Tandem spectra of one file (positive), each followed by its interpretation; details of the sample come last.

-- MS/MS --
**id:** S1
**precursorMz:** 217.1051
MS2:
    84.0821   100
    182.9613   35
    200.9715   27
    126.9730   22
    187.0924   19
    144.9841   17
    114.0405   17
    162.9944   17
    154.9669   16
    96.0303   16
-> No annotation. RT = 0.2 min

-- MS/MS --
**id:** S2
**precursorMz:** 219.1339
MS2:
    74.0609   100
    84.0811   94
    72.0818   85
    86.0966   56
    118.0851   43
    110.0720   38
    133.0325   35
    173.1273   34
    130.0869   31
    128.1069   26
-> Ion C9H19N2O4+, likely [M+H]+ of C9H18N2O4; structure open. RT = 0.4 min.
Peak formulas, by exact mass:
74.0609 C3H8NO+
84.0811 C5H10N+
86.0966 C5H12N+
128.1069 C7H14NO+
130.0869 C6H12NO2+
173.1273 C8H17N2O2+

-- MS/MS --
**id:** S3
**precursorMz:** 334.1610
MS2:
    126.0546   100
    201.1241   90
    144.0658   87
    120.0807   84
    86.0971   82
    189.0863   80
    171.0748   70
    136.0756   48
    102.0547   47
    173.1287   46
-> [M+H]+ of C13H23N3O7; a weak lead is Ser-Glu-Val, CC(C)C(NC(=O)C(CCC(=O)O)NC(=O)C(N)CO)C(=O)O or something close to it. RT = 0.6 min.
Chance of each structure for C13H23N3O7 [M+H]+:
Ser-Glu-Val, CC(C)C(NC(=O)C(CCC(=O)O)NC(=O)C(N)CO)C(=O)O (54%)
Glu-Ser-Val, CC(C)C(NC(=O)C(CO)NC(=O)C(N)CCC(=O)O)C(=O)O (4%)
not listed (42%)
Peak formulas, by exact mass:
86.0971 C5H12N+
102.0547 C4H8NO2+
120.0807 C8H10N+
126.0546 C6H8NO2+
136.0756 C8H10NO+
144.0658 C6H10NO3+
173.1287 C8H17N2O2+
189.0863 C7H13N2O4+
201.1241 C9H17N2O3+

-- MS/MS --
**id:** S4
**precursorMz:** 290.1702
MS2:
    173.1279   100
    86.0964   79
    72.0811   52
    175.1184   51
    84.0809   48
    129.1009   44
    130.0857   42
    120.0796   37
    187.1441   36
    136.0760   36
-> Small ions: 86.0964 C5H12N+, 84.0809 C5H10N+, 72.0811 C4H10N+. Commonly read as 86.0964 (leucine or isoleucine immonium), 84.0809 (lysine or pipecolate immonium), though other structures fit. RT = 0.7 min

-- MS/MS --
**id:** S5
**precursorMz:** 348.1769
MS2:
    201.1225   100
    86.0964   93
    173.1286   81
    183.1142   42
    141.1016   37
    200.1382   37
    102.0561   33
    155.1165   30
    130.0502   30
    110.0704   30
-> Small ions: 173.1286 C8H17N2O2+, 130.0502 C5H8NO3+, 86.0964 C5H12N+. Commonly read as 86.0964 (leucine or isoleucine immonium), though other structures fit. RT = 0.7 min

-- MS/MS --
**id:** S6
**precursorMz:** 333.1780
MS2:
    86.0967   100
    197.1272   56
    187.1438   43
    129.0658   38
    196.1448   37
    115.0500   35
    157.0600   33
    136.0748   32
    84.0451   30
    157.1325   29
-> Small ions: 157.0600 C6H9N2O3+, 129.0658 C5H9N2O2+, 115.0500 C4H7N2O2+, 86.0967 C5H12N+, 84.0451 C4H6NO+. Commonly read as 86.0967 (leucine or isoleucine immonium), 84.0451 (glutamate or glutamine fragment), though other structures fit. RT = 0.8 min

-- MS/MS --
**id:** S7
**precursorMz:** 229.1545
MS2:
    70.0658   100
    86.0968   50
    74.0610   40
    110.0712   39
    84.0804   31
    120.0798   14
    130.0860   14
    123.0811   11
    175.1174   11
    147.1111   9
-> Ion C11H21N2O3+, likely [M+H]+ of C11H20N2O3; structure open. RT = 0.8 min.
Peak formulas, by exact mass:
70.0658 C4H8N+
84.0804 C5H10N+
86.0968 C5H12N+
120.0798 C8H10N+
123.0811 C8H11O+
130.0860 C6H12NO2+

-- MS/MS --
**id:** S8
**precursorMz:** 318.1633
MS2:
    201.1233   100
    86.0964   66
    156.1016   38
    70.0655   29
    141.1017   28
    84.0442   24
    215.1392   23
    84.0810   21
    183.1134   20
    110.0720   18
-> Small ions: 86.0964 C5H12N+, 84.0810 C5H10N+, 84.0442 C4H6NO+, 70.0655 C4H8N+. Commonly read as 86.0964 (leucine or isoleucine immonium), 84.0810 (lysine or pipecolate immonium), 84.0442 (glutamate or glutamine fragment), though other structures fit. RT = 0.9 min

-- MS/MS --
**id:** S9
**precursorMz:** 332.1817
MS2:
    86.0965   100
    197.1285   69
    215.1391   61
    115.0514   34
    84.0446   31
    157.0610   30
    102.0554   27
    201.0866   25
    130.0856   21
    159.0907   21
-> Best ion formula, uncertain: C14H26N3O6+. RT = 0.9 min.
Chance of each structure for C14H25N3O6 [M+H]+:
Ile-Glu-Ala, CCC(C)C(N)C(=O)NC(CCC(=O)O)C(=O)NC(C)C(=O)O (11%)
Glu-Ile-Ala, CCC(C)C(NC(=O)C(N)CCC(=O)O)C(=O)NC(C)C(=O)O (4%)
not listed (85%)
Peak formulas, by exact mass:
84.0446 C4H6NO+
86.0965 C5H12N+
102.0554 C4H8NO2+
130.0856 C6H12NO2+
157.0610 C6H9N2O3+
159.0907 C10H11N2+
197.1285 C10H17N2O2+
201.0866 C8H13N2O4+
215.1391 C10H19N2O3+

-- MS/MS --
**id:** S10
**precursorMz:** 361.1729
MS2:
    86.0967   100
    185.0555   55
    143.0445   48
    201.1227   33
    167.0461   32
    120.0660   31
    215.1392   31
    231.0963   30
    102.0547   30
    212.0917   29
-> Small ions: 143.0445 C5H7N2O3+, 120.0660 C4H10NO3+, 102.0547 C4H8NO2+, 86.0967 C5H12N+. RT = 0.9 min

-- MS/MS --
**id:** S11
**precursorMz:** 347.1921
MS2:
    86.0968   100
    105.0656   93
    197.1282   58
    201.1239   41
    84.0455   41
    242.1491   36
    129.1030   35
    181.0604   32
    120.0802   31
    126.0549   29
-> Best ion formula, uncertain: C14H27N4O6+. RT = 1.0 min.
Chance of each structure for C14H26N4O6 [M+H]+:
CC(C)CC(NC(=O)CCC(N)C(=O)O)C(=O)NC(CN)C(=O)O (5%)
Leu-Gln-Ser, CC(C)CC(N)C(=O)NC(CCC(N)=O)C(=O)NC(CO)C(=O)O (3%)
Ile-Gln-Ser, CCC(C)C(N)C(=O)NC(CCC(N)=O)C(=O)NC(CO)C(=O)O (3%)
not listed (89%)
Peak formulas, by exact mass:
86.0968 C5H12N+
105.0656 C3H9N2O2+
120.0802 C8H10N+
126.0549 C6H8NO2+
129.1030 C6H13N2O+
181.0604 C8H9N2O3+
197.1282 C10H17N2O2+
201.1239 C9H17N2O3+
242.1491 C11H20N3O3+

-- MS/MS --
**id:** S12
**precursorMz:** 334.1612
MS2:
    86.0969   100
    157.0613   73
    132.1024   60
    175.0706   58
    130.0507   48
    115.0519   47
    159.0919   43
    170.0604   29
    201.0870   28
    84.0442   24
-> Ion C13H24N3O7+, likely [M+H]+ of C13H23N3O7; structure open. RT = 1.0 min.
Chance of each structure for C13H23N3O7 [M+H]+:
Ser-Asp-Leu, CC(C)CC(NC(=O)C(CC(=O)O)NC(=O)C(N)CO)C(=O)O (8%)
Ser-Asp-Ile, CCC(C)C(NC(=O)C(CC(=O)O)NC(=O)C(N)CO)C(=O)O (4%)
not listed (88%)
Peak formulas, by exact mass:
84.0442 C4H6NO+
86.0969 C5H12N+
130.0507 C5H8NO3+
132.1024 C6H14NO2+
157.0613 C6H9N2O3+
159.0919 C10H11N2+
170.0604 C11H8NO+
175.0706 C6H11N2O4+
201.0870 C8H13N2O4+

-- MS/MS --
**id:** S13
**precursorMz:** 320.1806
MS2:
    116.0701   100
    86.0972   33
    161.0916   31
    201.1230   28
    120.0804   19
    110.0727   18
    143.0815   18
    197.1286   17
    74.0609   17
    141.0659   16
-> Ion C13H26N3O6+, likely [M+H]+ of C13H25N3O6; structure open. RT = 1.0 min.
Chance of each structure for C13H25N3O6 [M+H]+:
Ser-Thr-Ile, CCC(C)C(NC(=O)C(NC(=O)C(N)CO)C(C)O)C(=O)O (14%)
Ser-Thr-Leu, CC(C)CC(NC(=O)C(NC(=O)C(N)CO)C(C)O)C(=O)O (10%)
not listed (76%)
Peak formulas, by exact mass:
74.0609 C3H8NO+
86.0972 C5H12N+
116.0701 C5H10NO2+
120.0804 C8H10N+
141.0659 C6H9N2O2+
143.0815 C6H11N2O2+
161.0916 C6H13N2O3+
197.1286 C10H17N2O2+
201.1230 C9H17N2O3+

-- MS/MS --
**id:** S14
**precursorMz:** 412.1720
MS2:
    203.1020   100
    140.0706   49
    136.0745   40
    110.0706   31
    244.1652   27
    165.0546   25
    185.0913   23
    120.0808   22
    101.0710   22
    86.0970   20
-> Tentative formulas, best first: C19H22N7O4+ 0.09. Small ions: 140.0706 C7H10NO2+, 120.0808 C8H10N+, 110.0706 C5H8N3+, 101.0710 C4H9N2O+, 86.0970 C5H12N+. Commonly read as 120.0808 (phenylalanine immonium), 110.0706 (histidine immonium), though other structures fit. RT = 1.0 min

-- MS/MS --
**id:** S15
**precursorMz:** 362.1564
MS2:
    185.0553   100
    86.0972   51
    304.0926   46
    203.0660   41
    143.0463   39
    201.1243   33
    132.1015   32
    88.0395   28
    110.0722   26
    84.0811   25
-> Best ion formula, uncertain: C14H24N3O8+. RT = 1.1 min.
Chance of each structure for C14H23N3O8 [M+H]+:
Asp-Asp-Leu, CC(C)CC(NC(=O)C(CC(=O)O)NC(=O)C(N)CC(=O)O)C(=O)O (34%)
Asp-Asp-Ile, CCC(C)C(NC(=O)C(CC(=O)O)NC(=O)C(N)CC(=O)O)C(=O)O (10%)
not listed (56%)
Peak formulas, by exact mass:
84.0811 C5H10N+
86.0972 C5H12N+
88.0395 C3H6NO2+
132.1015 C6H14NO2+
185.0553 C7H9N2O4+
203.0660 C7H11N2O5+

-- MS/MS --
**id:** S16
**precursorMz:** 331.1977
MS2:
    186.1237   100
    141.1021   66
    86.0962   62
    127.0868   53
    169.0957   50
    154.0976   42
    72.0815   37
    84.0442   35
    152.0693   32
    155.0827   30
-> [M+H]+ of C14H26N4O5; a weak lead is Asn-Val-Val, CC(C)C(NC(=O)C(NC(=O)C(N)CC(N)=O)C(C)C)C(=O)O or something close to it. RT = 1.3 min.
Chance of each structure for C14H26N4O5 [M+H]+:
Asn-Val-Val, CC(C)C(NC(=O)C(NC(=O)C(N)CC(N)=O)C(C)C)C(=O)O (60%)
not listed (40%)
Peak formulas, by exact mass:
72.0815 C4H10N+
84.0442 C4H6NO+
86.0962 C5H12N+
127.0868 C6H11N2O+
141.1021 C7H13N2O+
152.0693 C6H8N4O+•
154.0976 C7H12N3O+
186.1237 C8H16N3O2+

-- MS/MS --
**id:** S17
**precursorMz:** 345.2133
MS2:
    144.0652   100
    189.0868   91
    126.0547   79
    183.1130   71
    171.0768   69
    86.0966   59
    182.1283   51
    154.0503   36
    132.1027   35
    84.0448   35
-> [M+H]+ of C15H28N4O5; a weak lead is Gln-Val-Val, CC(C)C(NC(=O)C(NC(=O)C(N)CCC(N)=O)C(C)C)C(=O)O or something close to it. RT = 1.3 min.
Chance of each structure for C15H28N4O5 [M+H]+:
Gln-Val-Val, CC(C)C(NC(=O)C(NC(=O)C(N)CCC(N)=O)C(C)C)C(=O)O (39%)
not listed (61%)
Peak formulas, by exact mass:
84.0448 C4H6NO+
86.0966 C5H12N+
126.0547 C6H8NO2+
132.1027 C6H14NO2+
144.0652 C6H10NO3+
154.0503 C7H8NO3+
171.0768 C7H11N2O3+
182.1283 C9H16N3O+
183.1130 C9H15N2O2+
189.0868 C7H13N2O4+

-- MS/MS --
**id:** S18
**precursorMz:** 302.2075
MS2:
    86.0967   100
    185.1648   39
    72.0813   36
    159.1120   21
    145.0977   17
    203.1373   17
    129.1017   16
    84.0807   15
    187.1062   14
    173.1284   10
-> [M+H]+ of C14H27N3O4; a weak lead is Val-Ala-Ile, CCC(C)C(NC(=O)C(C)NC(=O)C(N)C(C)C)C(=O)O or something close to it. Class: Polypeptides. RT = 1.4 min.
Peak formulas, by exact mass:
72.0813 C4H10N+
84.0807 C5H10N+
86.0967 C5H12N+
129.1017 C6H13N2O+
145.0977 C6H13N2O2+
159.1120 C7H15N2O2+
173.1284 C8H17N2O2+
185.1648 C10H21N2O+

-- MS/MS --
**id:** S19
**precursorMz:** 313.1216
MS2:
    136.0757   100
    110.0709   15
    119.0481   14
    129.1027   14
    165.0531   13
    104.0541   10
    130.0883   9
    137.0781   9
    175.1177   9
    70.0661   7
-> Ion C14H21N2O4S+, likely [M+H]+ of C14H20N2O4S; structure open. Class: Carboxylic acids and derivatives. RT = 1.4 min.
Chance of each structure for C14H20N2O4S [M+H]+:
Tyr-Met, CSCCC(NC(=O)C(N)Cc1ccc(O)cc1)C(=O)O (34%)
Methionyl-tyrosine, CSCCC(N)C(=O)NC(Cc1ccc(O)cc1)C(=O)O (25%)
CC(C)(S)C(N)C(=O)NC(Cc1ccc(O)cc1)C(=O)O (4%)
not listed (37%)
Peak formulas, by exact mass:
119.0481 C8H7O+
129.1027 C6H13N2O+
136.0757 C8H10NO+

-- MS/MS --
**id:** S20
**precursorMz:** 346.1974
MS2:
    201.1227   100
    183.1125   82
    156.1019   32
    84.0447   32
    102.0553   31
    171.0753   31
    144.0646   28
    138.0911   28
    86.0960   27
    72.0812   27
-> Ion C15H28N3O6+, likely [M+H]+ of C15H27N3O6; structure open. RT = 1.4 min.
Chance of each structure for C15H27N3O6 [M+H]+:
Glu-Val-Val, CC(C)C(NC(=O)C(NC(=O)C(N)CCC(=O)O)C(C)C)C(=O)O (47%)
not listed (53%)
Peak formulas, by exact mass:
72.0812 C4H10N+
84.0447 C4H6NO+
86.0960 C5H12N+
102.0553 C4H8NO2+
138.0911 C8H12NO+
144.0646 C6H10NO3+
156.1019 C8H14NO2+
171.0753 C7H11N2O3+
183.1125 C9H15N2O2+
201.1227 C9H17N2O3+

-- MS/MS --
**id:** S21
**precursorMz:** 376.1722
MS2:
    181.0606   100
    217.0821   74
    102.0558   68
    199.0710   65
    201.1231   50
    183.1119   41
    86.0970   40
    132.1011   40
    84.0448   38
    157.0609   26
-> Small ions: 157.0609 C6H9N2O3+, 86.0970 C5H12N+, 84.0448 C4H6NO+. Commonly read as 86.0970 (leucine or isoleucine immonium), 84.0448 (glutamate or glutamine fragment), though other structures fit. RT = 1.4 min

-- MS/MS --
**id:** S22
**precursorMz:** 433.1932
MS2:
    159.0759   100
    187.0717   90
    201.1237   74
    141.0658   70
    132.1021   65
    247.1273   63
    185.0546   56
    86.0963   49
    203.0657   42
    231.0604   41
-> Small ions: 159.0759 C6H11N2O3+, 141.0658 C6H9N2O2+, 132.1021 C6H14NO2+, 86.0963 C5H12N+. Commonly read as 86.0963 (leucine or isoleucine immonium), though other structures fit. RT = 1.5 min

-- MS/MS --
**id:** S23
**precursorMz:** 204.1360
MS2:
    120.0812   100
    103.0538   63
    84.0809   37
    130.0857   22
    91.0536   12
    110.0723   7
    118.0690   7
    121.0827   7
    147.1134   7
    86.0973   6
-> Small ions: 103.0538 C8H7+, 91.0536 C7H7+, 84.0809 C5H10N+. Commonly read as 84.0809 (lysine or pipecolate immonium), though other structures fit. RT = 1.5 min

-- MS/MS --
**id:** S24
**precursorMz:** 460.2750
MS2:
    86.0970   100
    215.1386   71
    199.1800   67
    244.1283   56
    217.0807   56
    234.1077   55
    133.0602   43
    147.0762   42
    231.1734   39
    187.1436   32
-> Small ions: 147.0762 C5H11N2O3+, 86.0970 C5H12N+. Commonly read as 86.0970 (leucine or isoleucine immonium), though other structures fit. RT = 1.6 min

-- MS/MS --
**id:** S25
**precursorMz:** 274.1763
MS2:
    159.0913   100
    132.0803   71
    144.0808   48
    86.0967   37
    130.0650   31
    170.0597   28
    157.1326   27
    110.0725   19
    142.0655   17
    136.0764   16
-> Best ion formula, uncertain: C12H24N3O4+. RT = 1.6 min.
Peak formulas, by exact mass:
86.0967 C5H12N+
130.0650 C9H8N+
132.0803 C9H10N+
136.0764 C8H10NO+
142.0655 C10H8N+
144.0808 C10H10N+
157.1326 C8H17N2O+
159.0913 C10H11N2+

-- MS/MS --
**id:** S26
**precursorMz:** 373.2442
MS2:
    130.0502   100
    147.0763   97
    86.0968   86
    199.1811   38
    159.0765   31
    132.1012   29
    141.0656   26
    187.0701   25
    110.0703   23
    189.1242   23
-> Best ion formula, uncertain: C17H33N4O5+. RT = 1.7 min.
Chance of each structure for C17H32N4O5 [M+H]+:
Ile-Ile-Gln, CCC(C)C(N)C(=O)NC(C(=O)NC(CCC(N)=O)C(=O)O)C(C)CC (34%)
Ile-Leu-Gln, CCC(C)C(N)C(=O)NC(CC(C)C)C(=O)NC(CCC(N)=O)C(=O)O (6%)
Leu-Leu-Gln, CC(C)CC(N)C(=O)NC(CC(C)C)C(=O)NC(CCC(N)=O)C(=O)O (5%)
Leu-Ile-Gln, CCC(C)C(NC(=O)C(N)CC(C)C)C(=O)NC(CCC(N)=O)C(=O)O (5%)
not listed (50%)
Peak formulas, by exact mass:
86.0968 C5H12N+
110.0703 C5H8N3+
130.0502 C5H8NO3+
132.1012 C6H14NO2+
141.0656 C6H9N2O2+
147.0763 C5H11N2O3+
159.0765 C6H11N2O3+
189.1242 C8H17N2O3+
199.1811 C11H23N2O+

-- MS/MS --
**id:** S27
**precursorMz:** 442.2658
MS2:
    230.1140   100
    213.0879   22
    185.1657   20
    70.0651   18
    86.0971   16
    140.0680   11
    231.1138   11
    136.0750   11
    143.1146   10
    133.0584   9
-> Best ion formula, uncertain: C20H36N5O6+. RT = 1.8 min.
Peak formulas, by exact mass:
70.0651 C4H8N+
86.0971 C5H12N+
136.0750 C8H10NO+
230.1140 C9H16N3O4+
231.1138 C13H15N2O2+

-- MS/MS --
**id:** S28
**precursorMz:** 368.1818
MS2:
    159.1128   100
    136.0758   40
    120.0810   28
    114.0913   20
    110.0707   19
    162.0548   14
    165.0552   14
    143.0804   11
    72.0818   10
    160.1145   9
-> Ion C17H26N3O6+, likely [M+H]+ of C17H25N3O6; structure open. RT = 1.9 min.
Chance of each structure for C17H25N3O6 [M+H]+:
Ser-Val-Tyr, CC(C)C(NC(=O)C(N)CO)C(=O)NC(Cc1ccc(O)cc1)C(=O)O (16%)
Val-Ser-Tyr, CC(C)C(N)C(=O)NC(CO)C(=O)NC(Cc1ccc(O)cc1)C(=O)O (6%)
not listed (78%)
Peak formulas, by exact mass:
110.0707 C5H8N3+
114.0913 C6H12NO+
120.0810 C8H10N+
136.0758 C8H10NO+
159.1128 C7H15N2O2+
162.0548 C9H8NO2+
165.0552 C9H9O3+

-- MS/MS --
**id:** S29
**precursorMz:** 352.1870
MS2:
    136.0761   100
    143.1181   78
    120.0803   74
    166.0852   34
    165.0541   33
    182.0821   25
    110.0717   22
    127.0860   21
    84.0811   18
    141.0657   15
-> Best ion formula, uncertain: C17H26N3O5+. RT = 2.2 min.
Chance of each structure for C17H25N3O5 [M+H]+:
Gly-Leu-Tyr, CC(C)CC(NC(=O)CN)C(=O)NC(Cc1ccc(O)cc1)C(=O)O (15%)
Val-Ala-Tyr, CC(NC(=O)C(N)C(C)C)C(=O)NC(Cc1ccc(O)cc1)C(=O)O (4%)
not listed (81%)
Peak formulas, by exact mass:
84.0811 C5H10N+
110.0717 C5H8N3+
120.0803 C8H10N+
127.0860 C6H11N2O+
136.0761 C8H10NO+
141.0657 C6H9N2O2+
143.1181 C7H15N2O+
165.0541 C9H9O3+
166.0852 C9H12NO2+

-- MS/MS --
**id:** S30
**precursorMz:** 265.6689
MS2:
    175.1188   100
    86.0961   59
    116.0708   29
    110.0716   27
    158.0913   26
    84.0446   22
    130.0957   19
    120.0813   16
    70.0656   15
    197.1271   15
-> No confident match or formula. RT = 2.2 min

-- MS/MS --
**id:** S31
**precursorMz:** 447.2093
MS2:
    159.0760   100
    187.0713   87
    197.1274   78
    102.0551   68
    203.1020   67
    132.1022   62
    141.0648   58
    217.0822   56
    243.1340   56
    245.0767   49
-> Tentative formulas, best first: C21H32N2NaO7+ 0.09. Small ions: 159.0760 C6H11N2O3+, 132.1022 C6H14NO2+, 102.0551 C4H8NO2+. RT = 2.2 min

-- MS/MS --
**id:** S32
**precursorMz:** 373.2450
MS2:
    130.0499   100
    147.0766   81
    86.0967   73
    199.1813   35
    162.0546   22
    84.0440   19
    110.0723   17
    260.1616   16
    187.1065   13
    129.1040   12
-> [M+H]+ of C17H32N4O5; a weak lead is Ile-Ile-Gln, CCC(C)C(N)C(=O)NC(C(=O)NC(CCC(N)=O)C(=O)O)C(C)CC or something close to it. Class: Polypeptides. RT = 2.3 min.
Chance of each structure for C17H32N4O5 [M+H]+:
Leu-Leu-Gln, CC(C)CC(N)C(=O)NC(CC(C)C)C(=O)NC(CCC(N)=O)C(=O)O (12%)
Ile-Ile-Gln, CCC(C)C(N)C(=O)NC(C(=O)NC(CCC(N)=O)C(=O)O)C(C)CC (9%)
Leu-Ile-Gln, CCC(C)C(NC(=O)C(N)CC(C)C)C(=O)NC(CCC(N)=O)C(=O)O (8%)
Ile-Leu-Gln, CCC(C)C(N)C(=O)NC(CC(C)C)C(=O)NC(CCC(N)=O)C(=O)O (7%)
not listed (64%)
Peak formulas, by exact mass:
84.0440 C4H6NO+
86.0967 C5H12N+
130.0499 C5H8NO3+
147.0766 C5H11N2O3+
162.0546 C9H8NO2+
199.1813 C11H23N2O+

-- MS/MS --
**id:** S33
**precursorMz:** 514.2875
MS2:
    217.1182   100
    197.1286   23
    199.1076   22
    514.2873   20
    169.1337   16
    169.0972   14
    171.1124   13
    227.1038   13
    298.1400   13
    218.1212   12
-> Small ions: 169.1337 C9H17N2O+, 169.0972 C8H13N2O2+. RT = 2.5 min

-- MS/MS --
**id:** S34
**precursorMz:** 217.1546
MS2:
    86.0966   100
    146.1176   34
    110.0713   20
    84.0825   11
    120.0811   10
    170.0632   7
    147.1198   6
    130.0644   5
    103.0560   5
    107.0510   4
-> Ion C10H21N2O3+, likely [M+H]+ of C10H20N2O3; structure open. RT = 2.6 min.
Peak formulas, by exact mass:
86.0966 C5H12N+
120.0811 C8H10N+
146.1176 C7H16NO2+

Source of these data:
Organism or sample type: Mus musculus
Acquired on: maXis
Preparation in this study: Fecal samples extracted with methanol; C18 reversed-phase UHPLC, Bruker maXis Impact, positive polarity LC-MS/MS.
Material: feces
Extract: methanol
Method: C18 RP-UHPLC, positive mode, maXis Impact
Title: SEED Mouse Fecal
